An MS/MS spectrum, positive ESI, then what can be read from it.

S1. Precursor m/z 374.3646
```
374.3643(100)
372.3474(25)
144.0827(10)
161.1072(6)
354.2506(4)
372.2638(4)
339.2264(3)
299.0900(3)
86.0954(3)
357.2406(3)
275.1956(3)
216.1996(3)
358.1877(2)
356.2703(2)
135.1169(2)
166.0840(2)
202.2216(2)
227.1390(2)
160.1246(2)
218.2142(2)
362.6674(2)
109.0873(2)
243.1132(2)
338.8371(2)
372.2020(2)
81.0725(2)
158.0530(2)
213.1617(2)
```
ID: Best ion formula, uncertain: C22H48NO3+. A better scan would help confirm this. Retention time: 228 s.

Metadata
Organism or sample type: Mus musculus
Mass spectrometer: maXis
Preparation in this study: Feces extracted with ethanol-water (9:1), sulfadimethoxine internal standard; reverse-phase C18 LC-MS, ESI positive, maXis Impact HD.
Run details: strain: C57Bl/6; genotype: Iga knockout; material: feces; antibiotics: none; method: reverse phase C18, ESI positive, maXis Impact HD; treatment: high-fat diet; time: 6 months; health: obese no IgA; extract: ethanol-water (9:1)
Study: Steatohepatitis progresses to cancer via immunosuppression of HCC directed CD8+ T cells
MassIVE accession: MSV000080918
